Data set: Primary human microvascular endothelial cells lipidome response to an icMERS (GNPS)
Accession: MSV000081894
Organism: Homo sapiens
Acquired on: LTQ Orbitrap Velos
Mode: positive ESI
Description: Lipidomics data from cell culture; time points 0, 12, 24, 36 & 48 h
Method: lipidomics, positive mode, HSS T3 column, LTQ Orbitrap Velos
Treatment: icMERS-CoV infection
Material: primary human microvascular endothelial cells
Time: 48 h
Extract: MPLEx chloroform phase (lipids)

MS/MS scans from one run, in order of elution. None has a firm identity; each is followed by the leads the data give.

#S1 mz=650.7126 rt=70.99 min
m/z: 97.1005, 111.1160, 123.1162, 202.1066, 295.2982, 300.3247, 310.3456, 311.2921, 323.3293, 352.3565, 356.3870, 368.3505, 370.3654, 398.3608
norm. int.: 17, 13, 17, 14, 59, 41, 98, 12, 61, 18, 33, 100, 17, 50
label: C7H13+, C8H15+, C9H15+, -, C20H39O+, C19H42NO+, C21H44N+, -, C22H43O+, -, C23H50NO+, -, -, -
Annotation: Best ion formula, uncertain: C44H92NO+. A better scan would help confirm this. Estimated probability 0.69.

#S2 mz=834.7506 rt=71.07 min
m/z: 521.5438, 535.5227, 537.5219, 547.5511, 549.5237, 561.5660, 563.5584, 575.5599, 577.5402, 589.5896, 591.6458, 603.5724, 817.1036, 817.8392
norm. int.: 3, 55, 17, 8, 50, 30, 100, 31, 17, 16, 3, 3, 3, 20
label: -, -, C35H69O3+, -, C36H69O3+, -, -, -, -, C40H77O2+, -, -, -, -
Annotation: The ion is C52H100NO6+. Likely class: Glycerolipids. A better scan would help confirm this. Estimated probability 0.91.

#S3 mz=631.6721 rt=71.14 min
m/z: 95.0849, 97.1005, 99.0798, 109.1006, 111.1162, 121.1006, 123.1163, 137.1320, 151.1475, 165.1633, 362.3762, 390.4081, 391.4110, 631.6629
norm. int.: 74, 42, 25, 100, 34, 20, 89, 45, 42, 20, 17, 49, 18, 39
label: C7H11+, C7H13+, C6H11O+, C8H13+, C8H15+, C9H13+, C9H15+, C10H17+, C11H19+, C12H21+, -, -, -, -
Annotation: Best ion formula, uncertain: C44H87O+. Estimated probability 0.59.

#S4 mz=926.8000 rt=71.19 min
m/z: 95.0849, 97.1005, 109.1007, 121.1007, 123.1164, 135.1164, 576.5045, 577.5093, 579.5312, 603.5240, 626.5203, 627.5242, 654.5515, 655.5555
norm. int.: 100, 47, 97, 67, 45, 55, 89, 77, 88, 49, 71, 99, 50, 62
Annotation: Best ion formula, uncertain: C59H106NO6+.

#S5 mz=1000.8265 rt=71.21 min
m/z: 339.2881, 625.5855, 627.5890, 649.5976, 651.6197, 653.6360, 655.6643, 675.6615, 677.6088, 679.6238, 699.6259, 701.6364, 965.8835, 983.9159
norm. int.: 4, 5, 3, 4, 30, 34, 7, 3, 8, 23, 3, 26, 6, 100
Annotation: Best ion formula, uncertain: C65H110NO6+.

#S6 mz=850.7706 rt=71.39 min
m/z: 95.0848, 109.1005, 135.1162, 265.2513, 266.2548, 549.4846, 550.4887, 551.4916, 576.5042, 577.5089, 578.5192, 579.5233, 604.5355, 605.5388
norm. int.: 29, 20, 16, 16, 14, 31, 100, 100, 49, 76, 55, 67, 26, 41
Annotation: Best ion formula, uncertain: C53H102NO6+. What was isolated is the M+2 isotope of that ion.

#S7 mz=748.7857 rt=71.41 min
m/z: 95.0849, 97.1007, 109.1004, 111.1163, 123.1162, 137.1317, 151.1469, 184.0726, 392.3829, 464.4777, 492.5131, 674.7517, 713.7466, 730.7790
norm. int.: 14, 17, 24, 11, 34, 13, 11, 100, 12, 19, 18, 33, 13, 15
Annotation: Fragments with one fitting formula: 151.1469 C11H19+, 137.1317 C10H17+, 123.1162 C9H15+, 111.1163 C8H15+, 109.1004 C8H13+, 97.1007 C7H13+, 95.0849 C7H11+. Formula: undetermined. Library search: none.

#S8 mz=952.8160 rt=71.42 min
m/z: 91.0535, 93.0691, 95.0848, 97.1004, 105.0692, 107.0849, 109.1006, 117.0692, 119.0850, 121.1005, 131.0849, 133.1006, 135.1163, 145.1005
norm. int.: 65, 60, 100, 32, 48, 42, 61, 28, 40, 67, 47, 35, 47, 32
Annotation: Best ion formula, uncertain: C61H108NO6+.

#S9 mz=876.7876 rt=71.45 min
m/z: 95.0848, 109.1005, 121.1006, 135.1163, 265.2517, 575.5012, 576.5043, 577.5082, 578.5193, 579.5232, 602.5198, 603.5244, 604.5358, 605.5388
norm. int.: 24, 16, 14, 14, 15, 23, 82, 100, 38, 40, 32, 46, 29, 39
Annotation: Fragments with one fitting formula: 135.1163 C10H15+, 121.1006 C9H13+, 109.1005 C8H13+, 95.0848 C7H11+. Formula: undetermined. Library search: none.

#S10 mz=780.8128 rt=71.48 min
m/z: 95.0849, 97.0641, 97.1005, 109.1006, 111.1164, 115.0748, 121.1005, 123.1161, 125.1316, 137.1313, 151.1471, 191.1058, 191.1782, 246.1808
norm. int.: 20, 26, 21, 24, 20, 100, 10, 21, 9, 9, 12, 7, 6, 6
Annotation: Fragments with one fitting formula: 151.1471 C11H19+, 137.1313 C10H17+, 125.1316 C9H17+, 123.1161 C9H15+, 121.1005 C9H13+, 115.0748 C6H11O2+, 111.1164 C8H15+, 109.1006 C8H13+, 97.1005 C7H13+, 97.0641 C6H9O+, 95.0849 C7H11+. Formula: undetermined. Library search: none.

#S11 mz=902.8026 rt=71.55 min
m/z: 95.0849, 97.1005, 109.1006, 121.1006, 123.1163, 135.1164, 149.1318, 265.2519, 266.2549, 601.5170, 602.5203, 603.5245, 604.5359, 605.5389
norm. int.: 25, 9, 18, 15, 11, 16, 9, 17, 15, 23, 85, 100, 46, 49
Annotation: Fragments with one fitting formula: 149.1318 C11H17+, 135.1164 C10H15+, 123.1163 C9H15+, 121.1006 C9H13+, 109.1006 C8H13+, 97.1005 C7H13+, 95.0849 C7H11+. Formula: undetermined. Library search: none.

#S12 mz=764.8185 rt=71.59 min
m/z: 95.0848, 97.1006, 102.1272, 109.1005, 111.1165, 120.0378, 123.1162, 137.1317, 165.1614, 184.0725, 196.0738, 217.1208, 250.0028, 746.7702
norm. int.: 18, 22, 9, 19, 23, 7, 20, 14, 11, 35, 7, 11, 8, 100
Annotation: Fragments with one fitting formula: 137.1317 C10H17+, 123.1162 C9H15+, 111.1165 C8H15+, 109.1005 C8H13+, 102.1272 C6H16N+, 97.1006 C7H13+, 95.0848 C7H11+. Formula: undetermined. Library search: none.

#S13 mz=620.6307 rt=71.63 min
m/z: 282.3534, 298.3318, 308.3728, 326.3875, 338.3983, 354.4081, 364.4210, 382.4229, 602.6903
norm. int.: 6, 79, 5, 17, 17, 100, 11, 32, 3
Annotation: The ion is C41H82NO2+. A better scan would help confirm this.

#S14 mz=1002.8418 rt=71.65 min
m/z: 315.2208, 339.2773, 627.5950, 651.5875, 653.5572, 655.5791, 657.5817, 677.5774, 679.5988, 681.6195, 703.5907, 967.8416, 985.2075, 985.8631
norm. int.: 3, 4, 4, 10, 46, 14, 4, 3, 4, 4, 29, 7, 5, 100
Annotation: Best ion formula, uncertain: C65H112NO6+. A better scan would help confirm this. Much of the strong signal is not assigned to this ion.

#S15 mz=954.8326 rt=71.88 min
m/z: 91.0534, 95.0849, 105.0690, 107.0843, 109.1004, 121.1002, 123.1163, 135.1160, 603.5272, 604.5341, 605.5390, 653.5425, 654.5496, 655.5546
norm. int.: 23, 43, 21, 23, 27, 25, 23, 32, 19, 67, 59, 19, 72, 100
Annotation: The ion is C61H110NO6+. What was isolated is the M+2 isotope of that ion.
